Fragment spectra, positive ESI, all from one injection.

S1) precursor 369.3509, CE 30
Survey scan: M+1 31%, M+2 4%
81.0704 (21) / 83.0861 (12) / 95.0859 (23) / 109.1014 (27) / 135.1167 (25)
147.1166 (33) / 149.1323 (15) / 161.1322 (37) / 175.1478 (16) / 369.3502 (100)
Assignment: By mass alone: 109.1014 C8H13+, 95.0859 C7H11+, 81.0704 C6H9+. tR 13.5 min.

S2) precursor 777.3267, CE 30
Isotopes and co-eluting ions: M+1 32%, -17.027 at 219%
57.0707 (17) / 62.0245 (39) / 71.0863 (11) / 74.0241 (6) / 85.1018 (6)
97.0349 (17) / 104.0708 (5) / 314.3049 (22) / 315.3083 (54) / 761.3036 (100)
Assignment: By mass alone: 104.0708 C4H10NO2+, 85.1018 C6H13+, 74.0241 C2H4NO2+. tR 13.9 min.

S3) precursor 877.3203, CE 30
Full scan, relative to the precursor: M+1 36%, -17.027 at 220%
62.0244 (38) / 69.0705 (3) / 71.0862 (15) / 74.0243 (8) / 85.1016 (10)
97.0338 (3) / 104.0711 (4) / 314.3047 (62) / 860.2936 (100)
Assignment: By mass alone: 85.1016 C6H13+, 74.0243 C2H4NO2+, 71.0862 C5H11+. tR 14.1 min.

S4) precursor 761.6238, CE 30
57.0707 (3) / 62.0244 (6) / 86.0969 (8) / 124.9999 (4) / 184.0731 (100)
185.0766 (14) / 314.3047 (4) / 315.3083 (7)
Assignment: Probably PC O-35:1, C43H86NO7P, as [M+H]+. The selected precursor is its M+1 isotope peak. The spectrum may be mixed. tR 14.2 min.

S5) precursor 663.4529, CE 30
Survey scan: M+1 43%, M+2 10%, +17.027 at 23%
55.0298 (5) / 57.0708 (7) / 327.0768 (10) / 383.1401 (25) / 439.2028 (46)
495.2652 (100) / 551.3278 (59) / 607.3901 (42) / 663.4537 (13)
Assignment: Ion formula C42H64O4P+; adduct and structure open. tR 14.2 min.

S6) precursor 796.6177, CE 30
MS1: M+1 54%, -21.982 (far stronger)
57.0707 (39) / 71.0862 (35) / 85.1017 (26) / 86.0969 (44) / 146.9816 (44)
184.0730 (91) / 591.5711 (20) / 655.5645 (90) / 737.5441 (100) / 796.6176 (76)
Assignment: Ion formula C44H88NNaO7P+; adduct and structure open. This ion alone may not settle the call. tR 14.3 min.

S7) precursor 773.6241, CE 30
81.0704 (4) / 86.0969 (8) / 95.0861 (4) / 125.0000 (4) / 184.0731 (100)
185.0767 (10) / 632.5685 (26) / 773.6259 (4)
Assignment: Probably PC O-36:2, C44H86NO7P, as [M+H]+. The selected precursor is its M+1 isotope peak. tR 14.4 min.

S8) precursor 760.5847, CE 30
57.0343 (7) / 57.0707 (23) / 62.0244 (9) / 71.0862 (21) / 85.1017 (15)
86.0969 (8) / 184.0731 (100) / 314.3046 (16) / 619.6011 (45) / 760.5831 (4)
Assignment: Assigned ions: 184.0731 C5H15NO4P+, 86.0969 C5H12N+, 85.1017 C6H13+, 71.0862 C5H11+, 62.0244 CH4NO2+, 57.0707 C4H9+. Probably PC 34:1, C42H82NO8P, as [M+H]+. The spectrum may be mixed. tR 14.6 min.

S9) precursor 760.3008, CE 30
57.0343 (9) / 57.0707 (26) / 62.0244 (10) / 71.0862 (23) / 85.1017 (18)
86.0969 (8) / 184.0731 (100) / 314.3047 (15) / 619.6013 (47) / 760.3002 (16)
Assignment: By mass alone: 86.0969 C5H12N+, 85.1017 C6H13+, 71.0862 C5H11+. The spectrum may be mixed. tR 14.7 min.

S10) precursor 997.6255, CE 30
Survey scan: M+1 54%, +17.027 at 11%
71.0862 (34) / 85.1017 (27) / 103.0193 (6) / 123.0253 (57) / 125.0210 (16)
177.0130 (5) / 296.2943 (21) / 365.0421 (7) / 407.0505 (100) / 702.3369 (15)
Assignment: By mass alone: 85.1017 C6H13+, 71.0862 C5H11+. tR 14.9 min.

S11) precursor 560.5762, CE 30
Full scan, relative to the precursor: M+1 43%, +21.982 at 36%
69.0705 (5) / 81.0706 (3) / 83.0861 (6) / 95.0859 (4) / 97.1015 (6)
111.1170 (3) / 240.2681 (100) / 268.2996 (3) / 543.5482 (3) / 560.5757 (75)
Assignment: By mass alone: 97.1015 C7H13+, 83.0861 C6H11+. tR 15.0 min.

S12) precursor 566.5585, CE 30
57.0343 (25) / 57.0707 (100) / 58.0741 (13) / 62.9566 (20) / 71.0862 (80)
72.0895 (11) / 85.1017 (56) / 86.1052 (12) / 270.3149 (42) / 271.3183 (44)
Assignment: By mass alone: 85.1017 C6H13+, 71.0862 C5H11+. The spectrum may be mixed. tR 15.1 min.

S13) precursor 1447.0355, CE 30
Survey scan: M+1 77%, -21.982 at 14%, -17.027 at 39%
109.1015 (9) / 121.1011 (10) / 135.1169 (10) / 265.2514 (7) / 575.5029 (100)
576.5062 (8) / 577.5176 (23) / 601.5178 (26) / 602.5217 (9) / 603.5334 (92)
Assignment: Main product ions: 135.1169 C10H15+, 121.1011 C9H13+, 109.1015 C8H13+. Ion formula C79H150NO17P2+; adduct and structure open. Some main peaks are unassigned, so the spectrum may be mixed. tR 15.1 min.

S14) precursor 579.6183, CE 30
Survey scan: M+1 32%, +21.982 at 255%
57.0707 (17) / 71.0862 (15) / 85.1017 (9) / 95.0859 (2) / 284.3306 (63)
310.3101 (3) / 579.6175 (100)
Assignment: By mass alone: 85.1017 C6H13+, 71.0862 C5H11+. tR 15.1 min.

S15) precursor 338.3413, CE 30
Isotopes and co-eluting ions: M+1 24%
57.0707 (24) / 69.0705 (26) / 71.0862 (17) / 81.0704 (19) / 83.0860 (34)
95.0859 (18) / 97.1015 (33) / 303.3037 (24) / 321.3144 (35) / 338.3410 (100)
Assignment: Fragment formulas: 97.1015 C7H13+, 83.0860 C6H11+, 69.0705 C5H9+. Ion formula C22H44NO+; adduct and structure open. tR 15.2 min.

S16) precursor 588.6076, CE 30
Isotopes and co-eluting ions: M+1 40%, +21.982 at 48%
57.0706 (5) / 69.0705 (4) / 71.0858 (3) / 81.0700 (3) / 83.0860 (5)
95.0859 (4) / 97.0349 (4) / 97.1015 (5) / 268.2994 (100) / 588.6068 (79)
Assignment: Assigned ions: 97.1015 C7H13+, 83.0860 C6H11+. Ion formula C40H78NO+; adduct and structure open. tR 15.2 min.

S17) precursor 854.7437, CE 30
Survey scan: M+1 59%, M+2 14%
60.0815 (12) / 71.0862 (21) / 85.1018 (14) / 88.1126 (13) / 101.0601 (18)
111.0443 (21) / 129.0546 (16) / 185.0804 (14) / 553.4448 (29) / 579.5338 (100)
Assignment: Main product ions: 111.0443 C6H7O2+, 101.0601 C5H9O2+, 71.0862 C5H11+. Ion formula C51H100NO8+; adduct and structure open. tR 15.7 min.

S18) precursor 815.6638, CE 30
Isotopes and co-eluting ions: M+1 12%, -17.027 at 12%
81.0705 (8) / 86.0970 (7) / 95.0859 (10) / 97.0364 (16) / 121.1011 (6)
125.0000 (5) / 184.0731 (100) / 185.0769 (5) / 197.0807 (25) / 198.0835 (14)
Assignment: By mass alone: 95.0859 C7H11+, 86.0970 C5H12N+, 81.0705 C6H9+. tR 15.7 min.

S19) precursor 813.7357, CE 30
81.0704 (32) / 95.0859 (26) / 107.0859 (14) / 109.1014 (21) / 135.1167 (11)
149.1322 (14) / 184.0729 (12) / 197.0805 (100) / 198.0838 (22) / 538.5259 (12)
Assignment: By mass alone: 109.1014 C8H13+, 95.0859 C7H11+, 81.0704 C6H9+. The spectrum may be mixed. tR 15.8 min.

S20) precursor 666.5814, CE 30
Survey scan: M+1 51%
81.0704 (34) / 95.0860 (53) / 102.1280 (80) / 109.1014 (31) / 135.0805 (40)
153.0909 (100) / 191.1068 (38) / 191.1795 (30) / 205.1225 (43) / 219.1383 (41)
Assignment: Main product ions: 205.1225 C13H17O2+, 153.0909 C9H13O2+, 95.0860 C7H11+. Best ion formula, uncertain: C44H76NO3+. tR 15.9 min.

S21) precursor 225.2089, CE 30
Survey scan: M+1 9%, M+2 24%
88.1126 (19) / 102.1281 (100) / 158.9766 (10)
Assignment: By mass alone: 102.1281 C6H16N+, 88.1126 C5H14N+. tR 16.2 min.

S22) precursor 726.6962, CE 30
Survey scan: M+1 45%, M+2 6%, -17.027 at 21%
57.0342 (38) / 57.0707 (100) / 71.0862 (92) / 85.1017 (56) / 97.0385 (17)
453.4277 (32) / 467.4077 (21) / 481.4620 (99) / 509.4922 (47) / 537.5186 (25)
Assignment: Peaks explained: 481.4620 C31H61O3+, 85.1017 C6H13+, 71.0862 C5H11+, 57.0707 C4H9+. Best ion formula, uncertain: C45H92NO5+. tR 16.3 min.

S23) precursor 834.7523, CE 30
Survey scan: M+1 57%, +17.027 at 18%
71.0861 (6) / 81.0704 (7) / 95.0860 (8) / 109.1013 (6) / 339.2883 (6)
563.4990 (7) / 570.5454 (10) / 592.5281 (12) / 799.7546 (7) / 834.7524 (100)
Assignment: Best ion formula, uncertain: C52H100NO6+. tR 16.5 min.

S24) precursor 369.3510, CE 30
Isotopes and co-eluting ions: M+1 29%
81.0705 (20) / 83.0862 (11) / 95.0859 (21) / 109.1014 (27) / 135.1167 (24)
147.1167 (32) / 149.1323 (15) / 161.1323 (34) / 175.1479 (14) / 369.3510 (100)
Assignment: Assigned ions: 161.1323 C12H17+, 147.1167 C11H15+, 135.1167 C10H15+, 109.1014 C8H13+. Tentatively 5-beta-cholestan-3-beta,6-beta-diol, CC(C)CCCC(C)C1CCC2C3CC(O)C4CC(O)CCC4(C)C3CCC12C or a related isomer (C27H48O2, [M+H-2H2O]+). tR 16.5 min.
Candidates, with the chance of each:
- Cholesterol, CC(C)CCCC(C)C1CCC2C3CC=C4CC(O)CCC4(C)C3CCC12C as [M+H-H2O]+ 30%
- 5-beta-cholestan-3-beta,6-beta-diol, CC(C)CCCC(C)C1CCC2C3CC(O)C4CC(O)CCC4(C)C3CCC12C as [M+H-2H2O]+ 5%
- none of these 65%

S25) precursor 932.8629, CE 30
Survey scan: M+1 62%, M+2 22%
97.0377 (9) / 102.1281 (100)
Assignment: Best ion formula, uncertain: C59H114NO6+. tR 16.5 min.

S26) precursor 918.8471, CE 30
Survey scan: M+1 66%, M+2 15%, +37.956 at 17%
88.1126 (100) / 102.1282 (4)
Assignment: Best ion formula, uncertain: C58H112NO6+. Likely class: Glycerolipids. tR 16.5 min.

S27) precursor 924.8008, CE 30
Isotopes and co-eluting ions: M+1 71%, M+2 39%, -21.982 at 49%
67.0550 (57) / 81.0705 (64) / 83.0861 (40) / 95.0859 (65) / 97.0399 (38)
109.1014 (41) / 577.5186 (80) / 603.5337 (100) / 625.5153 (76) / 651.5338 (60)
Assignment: Fragments: 109.1014 C8H13+, 95.0859 C7H11+, 81.0705 C6H9+, 67.0550 C5H7+. Ion formula C59H106NO6+; adduct and structure open. tR 16.6 min.

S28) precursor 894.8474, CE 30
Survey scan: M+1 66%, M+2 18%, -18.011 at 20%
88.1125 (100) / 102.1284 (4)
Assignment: Best ion formula, uncertain: C56H112NO6+. tR 16.7 min.

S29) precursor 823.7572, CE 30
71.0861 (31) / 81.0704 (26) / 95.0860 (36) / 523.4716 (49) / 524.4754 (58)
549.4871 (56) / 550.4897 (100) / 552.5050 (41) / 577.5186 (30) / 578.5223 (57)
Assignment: Ion formula C51H100NO6+; adduct and structure open. The selected precursor is its M+1 isotope peak. tR 16.7 min.

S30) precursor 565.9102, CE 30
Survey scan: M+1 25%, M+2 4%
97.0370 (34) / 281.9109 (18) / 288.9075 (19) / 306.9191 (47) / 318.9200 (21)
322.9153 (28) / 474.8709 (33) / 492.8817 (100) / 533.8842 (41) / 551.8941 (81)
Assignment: Likely inorganic or metal-containing ion. tR 16.8 min.

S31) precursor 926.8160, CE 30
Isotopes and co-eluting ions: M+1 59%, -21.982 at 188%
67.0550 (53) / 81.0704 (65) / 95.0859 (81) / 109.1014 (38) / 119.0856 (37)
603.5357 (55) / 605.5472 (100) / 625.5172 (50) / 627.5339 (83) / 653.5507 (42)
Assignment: Main product ions: 603.5357 C39H71O4+, 95.0859 C7H11+, 81.0704 C6H9+. Ion formula C59H108NO6+; adduct and structure open. tR 16.9 min.

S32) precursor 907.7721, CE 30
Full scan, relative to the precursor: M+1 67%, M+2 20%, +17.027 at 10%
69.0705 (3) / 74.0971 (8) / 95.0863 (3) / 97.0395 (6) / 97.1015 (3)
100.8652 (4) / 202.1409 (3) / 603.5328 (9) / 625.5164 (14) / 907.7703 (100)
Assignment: Fragment formulas: 603.5328 C37H72NaO4+, 69.0705 C5H9+. Best ion formula, uncertain: C57H104NaO6+. tR 16.9 min.

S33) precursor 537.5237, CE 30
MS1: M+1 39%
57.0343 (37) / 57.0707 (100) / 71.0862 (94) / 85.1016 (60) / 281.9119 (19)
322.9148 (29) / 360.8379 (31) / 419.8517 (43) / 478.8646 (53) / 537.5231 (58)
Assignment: By mass alone: 85.1016 C6H13+, 71.0862 C5H11+. tR 16.9 min.

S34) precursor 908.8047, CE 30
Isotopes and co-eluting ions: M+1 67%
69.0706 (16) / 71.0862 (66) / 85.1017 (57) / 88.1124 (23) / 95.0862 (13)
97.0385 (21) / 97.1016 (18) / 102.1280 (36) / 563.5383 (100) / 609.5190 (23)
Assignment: Assigned ions: 97.1016 C7H13+, 95.0862 C7H11+, 85.1017 C6H13+, 71.0862 C5H11+, 69.0706 C5H9+. Ion formula C59H106NO5+; adduct and structure open. tR 17.0 min.

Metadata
Organism: Mus musculus
Mass spectrometer: Thermo Q Exactive Plus Orbitrap
Method: positive ionization, reversed phase lipidomics
Strain: N2A Piezo1 knockout cell line
Time: 48 hours after transfection
Material: Neuro2A cells
Run details: chromatography: Reversed phase; Agilent InfinityLab Poroshell 120 EC-C18 (100 x 3mm,2.7um)
Data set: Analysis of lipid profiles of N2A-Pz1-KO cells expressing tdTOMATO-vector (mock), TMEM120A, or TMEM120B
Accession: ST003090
